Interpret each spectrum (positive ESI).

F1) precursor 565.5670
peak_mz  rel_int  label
158.9633  3
184.8891  5
226.9493  5
281.2953  17  C18H37N2+
282.2798  96
283.2808  16
284.2885  3
299.3054  28  C18H39N2O+
300.3088  5
309.3279  14
310.3104  100  C20H40NO+
311.3147  24
312.3195  4
327.3362  23  C20H43N2O+
328.3426  7
565.5665  9  C36H73N2O2+ (precursor)
Interpretation: Likely N-[2-(hexadecanoylamino)ethyl]octadecanamide, CCCCCCCCCCCCCCCCCC(=O)NCCNC(=O)CCCCCCCCCCCCCCC or a close isomer (C36H72N2O2, [M+H]+). Likely class: Fatty Acyls. (p = 0.73). Retention 9.6 min.
Possible structures for C36H72N2O2 [M+H]+ (probability): 0.73 N-[2-(hexadecanoylamino)ethyl]octadecanamide, CCCCCCCCCCCCCCCCCC(=O)NCCNC(=O)CCCCCCCCCCCCCCC | 0.27 none of these

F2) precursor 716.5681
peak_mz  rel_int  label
184.0726  28  C9H12O4+•
247.2434  4
252.2692  22
253.2752  3
264.2687  100  C18H34N+
265.2712  22
266.2788  4
272.2593  5
282.2802  12
283.2822  5
506.4955  9
507.4974  4
518.4941  26  C34H64NO2+ (loss of C6H14O7)
519.4958  14
520.5048  7
536.5046  13  C34H66NO3+ (loss of C6H12O6)
537.5073  5
698.5545  9  C40H76NO8+ (loss of H2O)
699.5580  3
Interpretation: Likely the lipid HexCer 34:1;O3 (C40H77NO9, [M+H]+). (p = 0.72). Retention 9.5 min.

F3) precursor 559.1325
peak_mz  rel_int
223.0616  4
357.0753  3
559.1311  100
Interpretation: Reads as siloxane background ion. (p = 0.95). Retention 8.3 min.

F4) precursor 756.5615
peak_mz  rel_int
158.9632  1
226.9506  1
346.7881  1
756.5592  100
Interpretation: Ion formula C40H79NNaO10+; adduct and structure open. Another ion of the same compound would help confirm this. Retention 9.2 min.

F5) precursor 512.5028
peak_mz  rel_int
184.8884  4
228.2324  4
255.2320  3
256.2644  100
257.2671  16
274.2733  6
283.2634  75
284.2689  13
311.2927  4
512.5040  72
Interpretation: Ion formula C32H66NO3+; adduct and structure open. A better scan would help confirm this. Retention 8.9 min.

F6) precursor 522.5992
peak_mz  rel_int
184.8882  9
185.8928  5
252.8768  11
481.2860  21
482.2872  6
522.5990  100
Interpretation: Tentative composition C36H76N+. A better scan would help confirm this. Retention 9.2 min.

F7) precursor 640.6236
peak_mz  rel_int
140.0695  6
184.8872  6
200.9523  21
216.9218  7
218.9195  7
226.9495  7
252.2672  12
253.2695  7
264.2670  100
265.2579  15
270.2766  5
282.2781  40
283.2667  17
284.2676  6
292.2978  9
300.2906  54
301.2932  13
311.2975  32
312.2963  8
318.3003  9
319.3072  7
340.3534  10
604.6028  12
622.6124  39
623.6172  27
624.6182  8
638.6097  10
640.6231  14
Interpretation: Ion formula C40H82NO4+; adduct and structure open. Retention 10.1 min.

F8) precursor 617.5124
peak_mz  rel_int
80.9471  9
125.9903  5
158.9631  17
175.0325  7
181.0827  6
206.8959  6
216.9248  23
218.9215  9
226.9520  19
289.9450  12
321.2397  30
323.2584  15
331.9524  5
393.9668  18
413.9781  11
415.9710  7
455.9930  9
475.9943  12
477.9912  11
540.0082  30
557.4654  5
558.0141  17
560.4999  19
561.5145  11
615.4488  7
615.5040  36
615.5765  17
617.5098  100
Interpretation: Reads as inorganic or metal-containing ion. A better scan would help confirm this. (p = 0.78). Retention 10.6 min.

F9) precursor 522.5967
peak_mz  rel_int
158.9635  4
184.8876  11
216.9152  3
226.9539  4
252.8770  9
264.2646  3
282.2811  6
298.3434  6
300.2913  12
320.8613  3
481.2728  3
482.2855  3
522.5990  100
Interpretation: Tentative composition C36H76N+. A better scan would help confirm this. Retention 9.6 min.

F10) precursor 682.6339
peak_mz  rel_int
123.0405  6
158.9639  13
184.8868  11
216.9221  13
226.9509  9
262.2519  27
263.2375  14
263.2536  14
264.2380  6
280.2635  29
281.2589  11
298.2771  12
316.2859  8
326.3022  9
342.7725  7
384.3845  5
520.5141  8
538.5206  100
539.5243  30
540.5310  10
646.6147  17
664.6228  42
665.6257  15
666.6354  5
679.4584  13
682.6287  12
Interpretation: Ion formula C42H84NO5+; adduct and structure open. Retention 9.6 min.

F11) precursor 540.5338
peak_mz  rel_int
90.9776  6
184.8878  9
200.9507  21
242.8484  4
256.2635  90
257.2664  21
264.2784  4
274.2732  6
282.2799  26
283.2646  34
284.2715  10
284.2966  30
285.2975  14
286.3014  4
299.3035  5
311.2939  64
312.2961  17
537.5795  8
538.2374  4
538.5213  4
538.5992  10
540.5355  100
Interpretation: Ion formula C34H70NO3+; adduct and structure open. A better scan would help confirm this. Retention 9.5 min.

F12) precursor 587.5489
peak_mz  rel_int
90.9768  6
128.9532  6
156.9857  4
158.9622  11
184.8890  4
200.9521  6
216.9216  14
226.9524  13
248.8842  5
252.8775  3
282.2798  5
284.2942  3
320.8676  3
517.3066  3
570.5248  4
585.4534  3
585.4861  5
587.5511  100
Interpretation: Reads as inorganic or metal-containing ion. (p = 0.65). Retention 10.3 min.

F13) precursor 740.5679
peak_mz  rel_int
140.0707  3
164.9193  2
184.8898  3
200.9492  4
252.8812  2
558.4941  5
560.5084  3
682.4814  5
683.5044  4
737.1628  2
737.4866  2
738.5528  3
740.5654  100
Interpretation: Tentative composition C40H79NNaO9+. Another ion of the same compound would help confirm this. Retention 9.4 min.

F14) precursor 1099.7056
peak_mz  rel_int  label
126.0546  10  C6H8NO2+
138.0529  7
144.0658  6  C6H10NO3+
186.0754  22  C8H12NO4+
204.0862  100  C8H14NO5+
205.0891  6
282.2800  5
366.1403  19
554.5144  23
555.5198  6
572.5254  45
573.5309  18
574.5298  5
Interpretation: Ion C54H103N2O20+, likely [M+H]+ of C54H102N2O20; structure open. (p = 0.71). Retention 8.6 min.

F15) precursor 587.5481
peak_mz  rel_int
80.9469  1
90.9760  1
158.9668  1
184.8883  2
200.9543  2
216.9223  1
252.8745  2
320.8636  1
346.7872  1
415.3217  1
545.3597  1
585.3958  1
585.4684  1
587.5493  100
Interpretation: Ion formula C36H72N2NaO2+; adduct and structure open. Another ion of the same compound would help confirm this. Retention 9.5 min.

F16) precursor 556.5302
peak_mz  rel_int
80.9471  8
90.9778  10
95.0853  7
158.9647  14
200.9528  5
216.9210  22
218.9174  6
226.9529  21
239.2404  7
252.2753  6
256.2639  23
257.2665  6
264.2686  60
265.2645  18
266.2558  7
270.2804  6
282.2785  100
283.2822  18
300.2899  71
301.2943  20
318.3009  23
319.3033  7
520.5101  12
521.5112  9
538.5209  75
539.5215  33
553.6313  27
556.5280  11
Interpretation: Likely the lipid Cer 34:0;O3 (C34H69NO4, [M+H]+). Retention 10.2 min.

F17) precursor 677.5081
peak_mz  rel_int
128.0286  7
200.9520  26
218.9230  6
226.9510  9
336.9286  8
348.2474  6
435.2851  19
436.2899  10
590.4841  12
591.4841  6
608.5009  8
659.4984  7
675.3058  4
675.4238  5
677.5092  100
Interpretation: Ion formula C37H70N2NaO7+; adduct and structure open. A better scan would help confirm this. Retention 10.1 min.

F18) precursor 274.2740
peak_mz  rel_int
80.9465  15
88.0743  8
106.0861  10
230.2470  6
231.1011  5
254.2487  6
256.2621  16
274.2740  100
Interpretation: [M+H]+ of C16H35NO2; a weak lead is Lauryldiethanolamine, CCCCCCCCCCCCN(CCO)CCO or something close to it. Retention 10.3 min.

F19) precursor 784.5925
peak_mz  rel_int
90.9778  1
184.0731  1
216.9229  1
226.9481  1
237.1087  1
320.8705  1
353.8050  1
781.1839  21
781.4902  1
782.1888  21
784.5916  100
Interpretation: Ion formula C42H83NNaO10+; adduct and structure open. Another ion of the same compound would help confirm this. Retention 9.8 min.

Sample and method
Organism or sample type: Mus musculus
MS platform: maXis
Extract: 50% methanol
Material: feces
Time: day 15
Method: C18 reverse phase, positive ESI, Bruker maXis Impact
Health: unhealthy (Salmonella infected)
Treatment: Salmonella infection
Sex: female
Dataset: SEED - Mouse Fecal Samples
Accession: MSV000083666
